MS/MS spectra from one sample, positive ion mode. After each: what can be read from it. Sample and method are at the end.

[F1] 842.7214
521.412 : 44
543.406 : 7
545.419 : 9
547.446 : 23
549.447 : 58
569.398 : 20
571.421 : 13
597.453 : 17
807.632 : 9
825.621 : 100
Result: Composition C53H96NO6+; not identified further. This scan alone may not settle the call. Some main peaks are unassigned, so the spectrum may be mixed. Observed at 1586 s.

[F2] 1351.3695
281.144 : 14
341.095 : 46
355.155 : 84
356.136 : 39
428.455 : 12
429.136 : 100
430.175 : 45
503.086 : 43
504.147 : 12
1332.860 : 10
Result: Likely siloxane background ion. This scan alone may not settle the call. (p = 0.93). Observed at 1591 s.

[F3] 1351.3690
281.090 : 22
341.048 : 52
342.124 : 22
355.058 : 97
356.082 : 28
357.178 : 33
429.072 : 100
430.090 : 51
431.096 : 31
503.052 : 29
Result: Likely siloxane background ion. This scan alone may not settle the call. (p = 0.93). Observed at 1580 s.

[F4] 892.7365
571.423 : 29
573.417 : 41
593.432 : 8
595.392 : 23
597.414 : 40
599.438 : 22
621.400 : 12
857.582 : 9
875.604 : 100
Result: Best ion formula, uncertain: C57H98NO6+. Some main peaks are unassigned, so the spectrum may be mixed. Observed at 1566 s.

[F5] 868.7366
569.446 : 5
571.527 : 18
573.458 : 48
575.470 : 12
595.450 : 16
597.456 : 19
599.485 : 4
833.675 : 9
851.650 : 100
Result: Composition C55H98NO6+; not identified further. This scan alone may not settle the call. Some main peaks are unassigned, so the spectrum may be mixed. Observed at 1583 s.

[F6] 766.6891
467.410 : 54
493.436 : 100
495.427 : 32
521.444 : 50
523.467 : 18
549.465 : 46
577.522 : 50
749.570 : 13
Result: Composition C47H92NO6+; not identified further. Observed at 1591 s.

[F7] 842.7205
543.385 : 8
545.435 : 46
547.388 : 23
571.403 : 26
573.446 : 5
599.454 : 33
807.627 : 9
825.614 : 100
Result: Best ion formula, uncertain: C53H96NO6+. Some main peaks are unassigned, so the spectrum may be mixed. Observed at 1568 s.

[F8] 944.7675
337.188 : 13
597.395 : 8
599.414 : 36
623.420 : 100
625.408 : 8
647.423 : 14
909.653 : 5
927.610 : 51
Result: Best ion formula, uncertain: C61H102NO6+. Observed at 1586 s.

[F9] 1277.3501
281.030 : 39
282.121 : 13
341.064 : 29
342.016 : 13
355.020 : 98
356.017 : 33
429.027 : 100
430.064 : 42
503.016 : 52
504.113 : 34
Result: Likely siloxane background ion. This scan alone may not settle the call. (p = 0.93). Observed at 1562 s.

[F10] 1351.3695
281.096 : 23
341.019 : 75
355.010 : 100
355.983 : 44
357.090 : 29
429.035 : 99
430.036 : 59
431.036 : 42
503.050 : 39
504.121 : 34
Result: Likely siloxane background ion. This scan alone may not settle the call. (p = 0.93). Observed at 1590 s.

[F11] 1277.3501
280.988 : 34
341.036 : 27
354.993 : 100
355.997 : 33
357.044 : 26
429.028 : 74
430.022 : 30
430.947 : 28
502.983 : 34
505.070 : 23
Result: Likely siloxane background ion. This scan alone may not settle the call. (p = 0.93). Observed at 1562 s.

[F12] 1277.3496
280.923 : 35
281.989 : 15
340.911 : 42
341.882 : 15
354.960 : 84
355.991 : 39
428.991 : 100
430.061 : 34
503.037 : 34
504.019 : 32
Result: Likely siloxane background ion. This scan alone may not settle the call. (p = 0.93). Observed at 1571 s.

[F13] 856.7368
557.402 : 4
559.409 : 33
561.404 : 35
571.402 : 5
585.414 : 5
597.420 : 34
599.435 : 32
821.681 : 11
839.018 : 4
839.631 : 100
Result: Composition C54H98NO6+; not identified further. This scan alone may not settle the call. Some main peaks are unassigned, so the spectrum may be mixed. Observed at 1593 s.

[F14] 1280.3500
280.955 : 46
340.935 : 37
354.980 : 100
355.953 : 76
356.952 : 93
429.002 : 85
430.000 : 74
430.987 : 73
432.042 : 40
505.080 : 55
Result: Likely siloxane background ion. This scan alone may not settle the call. (p = 0.93). Observed at 1563 s.

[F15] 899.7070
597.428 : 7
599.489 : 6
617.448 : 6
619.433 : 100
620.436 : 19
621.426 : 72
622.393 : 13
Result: Best ion formula, uncertain: C57H96NaO6+. This ion alone may not settle the call. Observed at 1584 s.

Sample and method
Sample origin: Homo sapiens
Acquired on: LTQ Velos ETD
This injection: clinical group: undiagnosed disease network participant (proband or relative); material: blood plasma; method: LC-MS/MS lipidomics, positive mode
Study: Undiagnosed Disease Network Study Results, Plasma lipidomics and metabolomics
